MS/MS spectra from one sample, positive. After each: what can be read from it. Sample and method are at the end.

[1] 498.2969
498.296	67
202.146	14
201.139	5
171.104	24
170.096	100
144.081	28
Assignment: Ranked ion formulas (unconfirmed): C28H40N3O5+, score 0.57. Top candidate: [M+H]+ of C28H39N3O5. If C28H40N3O5+: fragments: 201.139 C13H17N2+, 170.096 C12H12N+, 144.081 C10H10N+. Energy setting: 27.5.

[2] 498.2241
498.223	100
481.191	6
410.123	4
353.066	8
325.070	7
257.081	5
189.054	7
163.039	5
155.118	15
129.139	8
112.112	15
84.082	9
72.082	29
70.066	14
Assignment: Ion C26H32N3O7+, likely [M+H]+ of C26H31N3O7; structure open. Energy setting: 27.5.
Peak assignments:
  m/z 498.223 precursor
  m/z 410.123 C22H20NO7+ (loss of C4H12N2)
  m/z 353.066 C19H13O7+
  m/z 325.070 C18H13O6+
  m/z 257.081 C15H13O4+
  m/z 189.054 C11H9O3+
  m/z 163.039 C9H7O3+
  m/z 155.118 C8H15N2O+
  m/z 129.139 C7H17N2+
  m/z 112.112 C7H14N+
  m/z 84.082 C5H10N+
  m/z 72.082 C4H10N+
  m/z 70.066 C4H8N+

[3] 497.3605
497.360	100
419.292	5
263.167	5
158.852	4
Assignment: Ion formula probably C30H50NaO4+. Energy setting: 27.5.

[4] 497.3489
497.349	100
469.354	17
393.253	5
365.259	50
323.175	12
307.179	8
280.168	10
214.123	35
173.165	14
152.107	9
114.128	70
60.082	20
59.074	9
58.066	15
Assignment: Ion formula probably C29H45N4O3+. Energy setting: 27.5.
Peak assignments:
  m/z 497.349 precursor
  m/z 469.354 C28H45N4O2+ (loss of CO)
  m/z 365.259 C24H33N2O+
  m/z 323.175 C20H23N2O2+
  m/z 280.168 C17H20N4+•
  m/z 214.123 C14H16NO+
  m/z 173.165 C9H21N2O+
  m/z 152.107 C9H14NO+
  m/z 114.128 C7H16N+
  m/z 60.082 C3H10N+
  m/z 58.066 C3H8N+

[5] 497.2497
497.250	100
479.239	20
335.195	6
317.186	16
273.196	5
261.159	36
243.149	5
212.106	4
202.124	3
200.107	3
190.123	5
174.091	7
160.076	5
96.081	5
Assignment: Ion C24H37N2O9+, likely [M+H]+ of C24H36N2O9; structure open. Energy setting: 27.5.
Peak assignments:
  m/z 497.250 precursor
  m/z 479.239 C24H35N2O8+ (loss of H2O)
  m/z 317.186 C18H25N2O3+
  m/z 273.196 C17H25N2O+
  m/z 261.159 C15H21N2O2+
  m/z 243.149 C15H19N2O+
  m/z 212.106 C14H14NO+
  m/z 202.124 C13H16NO+
  m/z 200.107 C13H14NO+
  m/z 190.123 C12H16NO+
  m/z 174.091 C11H12NO+
  m/z 160.076 C10H10NO+
  m/z 96.081 C6H10N+

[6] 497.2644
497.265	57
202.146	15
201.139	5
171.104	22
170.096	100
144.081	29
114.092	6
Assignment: Ranked ion formulas (unconfirmed): C28H37N2O6+, score 0.76. If C28H37N2O6+: assigned ions: 201.139 C13H17N2+, 170.096 C12H12N+, 144.081 C10H10N+, 114.092 C6H12NO+. Energy setting: 27.5.

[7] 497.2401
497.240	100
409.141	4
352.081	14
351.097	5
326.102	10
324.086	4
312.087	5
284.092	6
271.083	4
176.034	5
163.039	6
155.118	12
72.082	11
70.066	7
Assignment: Low-mass fragments fit 155.118 C8H15N2O+. Energy setting: 27.5.

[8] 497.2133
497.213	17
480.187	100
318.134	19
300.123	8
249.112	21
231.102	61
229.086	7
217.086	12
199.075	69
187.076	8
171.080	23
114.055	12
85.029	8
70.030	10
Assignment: Ranked ion formulas (unconfirmed): C23H33N2O10+, score 0.87; C24H37N2O5S2+, score 0.10. If C23H33N2O10+: main product ions: 480.187 C23H30NO10+, 318.134 C17H20NO5+, 300.123 C17H18NO4+, 249.112 C14H17O4+, 231.102 C14H15O3+, 229.086 C14H13O3+, 217.086 C13H13O3+, 199.075 C13H11O2+, 187.076 C12H11O2+, 171.080 C12H11O+, 114.055 C5H8NO2+, 85.029 C4H5O2+, 70.030 C3H4NO+. Mass differences fit NH3 to 480.187. Energy setting: 27.5.

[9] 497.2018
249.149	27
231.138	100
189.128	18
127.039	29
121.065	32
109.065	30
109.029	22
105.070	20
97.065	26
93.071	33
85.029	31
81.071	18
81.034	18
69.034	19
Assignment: Ion formula probably C24H33O11+. Energy setting: 27.5.
Peak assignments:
  m/z 249.149 C15H21O3+
  m/z 231.138 C15H19O2+
  m/z 189.128 C13H17O+
  m/z 127.039 C6H7O3+
  m/z 121.065 C8H9O+
  m/z 109.065 C7H9O+
  m/z 109.029 C6H5O2+
  m/z 105.070 C8H9+
  m/z 97.065 C6H9O+
  m/z 93.071 C7H9+
  m/z 85.029 C4H5O2+
  m/z 81.071 C6H9+
  m/z 81.034 C5H5O+
  m/z 69.034 C4H5O+

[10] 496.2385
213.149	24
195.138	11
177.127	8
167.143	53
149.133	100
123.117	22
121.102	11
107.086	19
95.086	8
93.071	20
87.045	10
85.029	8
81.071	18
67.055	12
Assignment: Ranked ion formulas (unconfirmed): C21H38NO12+, score 0.69. Top candidate: [M+NH4]+ of C21H34O12. If C21H38NO12+: assigned ions: 213.149 C12H21O3+, 195.138 C12H19O2+, 177.127 C12H17O+, 167.143 C11H19O+, 149.133 C11H17+, 123.117 C9H15+, 121.102 C9H13+, 107.086 C8H11+, 95.086 C7H11+, 93.071 C7H9+, 87.045 C4H7O2+, 85.029 C4H5O2+, 81.071 C6H9+, 67.055 C5H7+. Energy setting: 27.5.

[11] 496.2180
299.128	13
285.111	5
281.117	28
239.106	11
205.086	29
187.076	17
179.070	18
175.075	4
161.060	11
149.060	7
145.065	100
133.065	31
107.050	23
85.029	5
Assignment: Ion C24H34NO10+, likely [M+NH4]+ of C24H30O10; structure open. Energy setting: 27.5.
Peak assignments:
  m/z 299.128 C18H19O4+
  m/z 239.106 C16H15O2+
  m/z 205.086 C12H13O3+
  m/z 187.076 C12H11O2+
  m/z 179.070 C10H11O3+
  m/z 175.075 C11H11O2+
  m/z 161.060 C10H9O2+
  m/z 149.060 C9H9O2+
  m/z 145.065 C10H9O+
  m/z 133.065 C9H9O+
  m/z 107.050 C7H7O+
  m/z 85.029 C4H5O2+

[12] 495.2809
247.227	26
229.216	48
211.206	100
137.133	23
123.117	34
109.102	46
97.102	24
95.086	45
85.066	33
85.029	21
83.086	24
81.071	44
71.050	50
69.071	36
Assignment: Low-mass fragments fit 137.133 C10H17+, 123.117 C9H15+, 109.102 C8H13+, 97.102 C7H13+, 95.086 C7H11+, 85.066 C5H9O+, 85.029 C4H5O2+, 81.071 C6H9+. Energy setting: 27.5.

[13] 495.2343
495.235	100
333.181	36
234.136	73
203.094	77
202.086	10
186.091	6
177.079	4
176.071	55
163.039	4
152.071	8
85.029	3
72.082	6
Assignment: Ranked ion formulas (unconfirmed): C24H35N2O9+, score 0.55. If C24H35N2O9+: fragments: 333.181 C18H25N2O4+, 202.086 C12H12NO2+, 186.091 C12H12NO+, 176.071 C10H10NO2+, 163.039 C9H7O3+, 152.071 C8H10NO2+, 85.029 C4H5O2+, 72.082 C4H10N+. Mass differences fit C6H10O5 to 333.181. Energy setting: 27.5.

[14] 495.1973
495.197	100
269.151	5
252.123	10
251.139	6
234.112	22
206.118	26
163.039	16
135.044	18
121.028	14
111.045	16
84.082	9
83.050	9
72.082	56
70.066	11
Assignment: Low-mass fragments fit 111.045 C6H7O2+. Energy setting: 27.5.

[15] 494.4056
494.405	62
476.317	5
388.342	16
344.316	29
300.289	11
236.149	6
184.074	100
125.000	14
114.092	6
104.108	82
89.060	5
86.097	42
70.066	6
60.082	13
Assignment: Low-mass fragments fit 114.092 C6H12NO+, 104.108 C5H14NO+, 86.097 C5H12N+. Often a marker: 104.108 (choline); isomers are possible. Energy setting: 27.5.

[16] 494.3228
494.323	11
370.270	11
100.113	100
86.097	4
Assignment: Ranked ion formulas (unconfirmed): C26H44N3O6+, score 0.78. Top candidate: [M+H]+ of C26H43N3O6. If C26H44N3O6+: assigned ions: 370.270 C19H36N3O4+, 100.113 C6H14N+, 86.097 C5H12N+. Energy setting: 27.5.

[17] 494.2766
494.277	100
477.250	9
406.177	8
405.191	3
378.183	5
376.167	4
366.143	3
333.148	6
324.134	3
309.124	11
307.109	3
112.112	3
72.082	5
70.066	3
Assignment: Ion C27H36N5O4+, likely [M+H]+ of C27H35N5O4; structure open. Energy setting: 27.5.
Peak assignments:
  m/z 494.277 precursor
  m/z 477.250 C27H33N4O4+ (loss of NH3)
  m/z 406.177 C23H24N3O4+ (loss of C4H12N2)
  m/z 378.183 C22H24N3O3+
  m/z 376.167 C22H22N3O3+
  m/z 333.148 C20H19N3O2+•
  m/z 309.124 C18H17N2O3+
  m/z 307.109 C18H15N2O3+
  m/z 112.112 C7H14N+
  m/z 72.082 C4H10N+
  m/z 70.066 C4H8N+

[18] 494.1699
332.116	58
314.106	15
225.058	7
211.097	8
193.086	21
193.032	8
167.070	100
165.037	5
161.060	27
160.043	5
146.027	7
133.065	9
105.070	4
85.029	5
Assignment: Ranked ion formulas (unconfirmed): C20H32NO11S+, score 0.84. If C20H32NO11S+: main product ions: 332.116 C14H22NO6S+, 314.106 C14H20NO5S+, 225.058 C11H13O3S+, 211.097 C11H15O4+, 193.086 C11H13O3+, 193.032 C10H9O2S+, 167.070 C9H11O3+, 165.037 C9H9OS+, 161.060 C10H9O2+, 160.043 C6H10NO2S+, 133.065 C9H9O+, 105.070 C8H9+, 85.029 C4H5O2+. Mass differences fit C6H12O6 to 314.106. Energy setting: 27.5.

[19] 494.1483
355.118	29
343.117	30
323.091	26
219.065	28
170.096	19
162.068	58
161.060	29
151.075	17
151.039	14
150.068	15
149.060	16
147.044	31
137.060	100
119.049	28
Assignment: Ion C23H28NO9S+, likely [M+H]+ of C23H27NO9S; structure open. Energy setting: 27.5.
Peak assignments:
  m/z 355.118 C20H19O6+
  m/z 343.117 C19H19O6+
  m/z 323.091 C19H15O5+
  m/z 219.065 C12H11O4+
  m/z 170.096 C12H12N+
  m/z 162.068 C10H10O2+•
  m/z 161.060 C10H9O2+
  m/z 151.075 C9H11O2+
  m/z 151.039 C8H7O3+
  m/z 150.068 C9H10O2+•
  m/z 149.060 C9H9O2+
  m/z 147.044 C9H7O2+
  m/z 137.060 C8H9O2+
  m/z 119.049 C8H7O+

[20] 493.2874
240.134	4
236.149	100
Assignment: Ranked ion formulas (unconfirmed): C21H41N4O9+, score 0.12. Energy setting: 27.5.

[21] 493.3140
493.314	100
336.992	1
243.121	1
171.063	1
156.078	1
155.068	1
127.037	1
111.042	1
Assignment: Likely CC(C)(C)CC(C)(C)c1ccc(OCCOCCOCCOCCOCCOCCO)cc1 (C26H46O7, [M+Na]+). Likely class: Benzene and substituted derivatives. Energy setting: 27.5.
Peak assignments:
  m/z 493.314 precursor
  m/z 243.121 C10H20NaO5+
  m/z 171.063 C6H12NaO4+
  m/z 155.068 C6H12NaO3+
  m/z 127.037 C4H8NaO3+
  m/z 111.042 C4H8NaO2+
Ranked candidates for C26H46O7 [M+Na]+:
  CC(C)(C)CC(C)(C)c1ccc(OCCOCCOCCOCCOCCOCCO)cc1: 71%
  none of these: 29%

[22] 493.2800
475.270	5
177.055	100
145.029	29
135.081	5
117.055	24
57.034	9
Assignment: Ion formula probably C27H41O8+. Energy setting: 27.5.
Peak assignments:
  m/z 475.270 C27H39O7+ (loss of H2O)
  m/z 177.055 C10H9O3+
  m/z 145.029 C9H5O2+
  m/z 135.081 C9H11O+
  m/z 117.055 C5H9O3+
  m/z 57.034 C3H5O+

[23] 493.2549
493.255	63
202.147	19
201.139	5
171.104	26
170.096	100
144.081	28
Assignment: Ranked ion formulas (unconfirmed): C25H37N2O8+, score 0.59. If C25H37N2O8+: fragment formulas: 201.139 C13H17N2+, 170.096 C12H12N+, 144.081 C10H10N+. Energy setting: 27.5.

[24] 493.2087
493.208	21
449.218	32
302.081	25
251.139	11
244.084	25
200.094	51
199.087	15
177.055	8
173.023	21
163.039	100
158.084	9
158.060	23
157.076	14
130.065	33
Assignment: Ion formula probably C26H29N4O6+. Energy setting: 27.5.
Peak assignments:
  m/z 493.208 precursor
  m/z 449.218 C25H29N4O4+ (loss of CO2)
  m/z 302.081 C19H12NO3+
  m/z 251.139 C13H19N2O3+
  m/z 244.084 C13H12N2O3+•
  m/z 200.094 C12H12N2O+•
  m/z 199.087 C12H11N2O+
  m/z 177.055 C10H9O3+
  m/z 163.039 C9H7O3+
  m/z 158.060 C10H8NO+
  m/z 157.076 C10H9N2+
  m/z 130.065 C9H8N+

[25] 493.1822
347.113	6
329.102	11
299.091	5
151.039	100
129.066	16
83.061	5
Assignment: Ion formula probably C23H29N2O10+. Energy setting: 27.5.
Peak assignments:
  m/z 347.113 C18H19O7+
  m/z 329.102 C18H17O6+
  m/z 299.091 C17H15O5+
  m/z 151.039 C8H7O3+
  m/z 129.066 C5H9N2O2+
  m/z 83.061 C4H7N2+
Ranked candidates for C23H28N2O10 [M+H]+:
  COc1cc(C(O)C(CO)Oc2ccc(C(=O)NC(CCC(N)=O)C(=O)O)cc2OC)ccc1O (in silico): 10%
  none of these: 90%

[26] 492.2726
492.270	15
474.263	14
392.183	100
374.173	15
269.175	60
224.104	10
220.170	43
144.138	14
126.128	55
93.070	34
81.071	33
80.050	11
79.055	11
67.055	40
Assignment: Ranked ion formulas (unconfirmed): C23H43NO8P+, score 0.84. Top candidate: [M+H]+ of C23H42NO8P. If C23H43NO8P+: main product ions: 474.263 C23H41NO7P+, 392.183 C17H31NO7P+, 374.173 C17H29NO6P+, 269.175 C15H25O4+, 224.104 C8H19NO4P+, 220.170 C14H22NO+, 144.138 C8H18NO+, 126.128 C8H16N+, 93.070 C7H9+, 81.071 C6H9+, 80.050 C5H6N+, 79.055 C6H7+, 67.055 C5H7+. Mass differences fit H2O to 474.263. Energy setting: 27.5.

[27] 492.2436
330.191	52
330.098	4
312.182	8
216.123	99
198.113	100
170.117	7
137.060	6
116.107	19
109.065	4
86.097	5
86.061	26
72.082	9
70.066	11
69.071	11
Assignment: Ion formula probably C22H38NO11+. Energy setting: 27.5.
Peak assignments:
  m/z 330.191 C16H28NO6+
  m/z 312.182 C16H26NO5+
  m/z 216.123 C10H18NO4+
  m/z 198.113 C10H16NO3+
  m/z 170.117 C9H16NO2+
  m/z 137.060 C8H9O2+
  m/z 116.107 C6H14NO+
  m/z 109.065 C7H9O+
  m/z 86.097 C5H12N+
  m/z 86.061 C4H8NO+
  m/z 72.082 C4H10N+
  m/z 70.066 C4H8N+
  m/z 69.071 C5H9+

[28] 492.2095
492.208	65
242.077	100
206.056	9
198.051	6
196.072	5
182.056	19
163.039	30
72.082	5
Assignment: No annotation. Energy setting: 27.5.

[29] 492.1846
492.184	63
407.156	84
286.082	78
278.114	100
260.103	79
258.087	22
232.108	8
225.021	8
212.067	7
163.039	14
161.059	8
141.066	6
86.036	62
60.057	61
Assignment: Low-mass fragments fit 141.066 C6H9N2O2+. Energy setting: 27.5.

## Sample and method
Species named by the depositors: Selaginella moellendorffii
Mass spectrometer: Q Exactive
Title: Reference metabolome of Selaginella moellendorffii, several tissues, redundant spectra removed
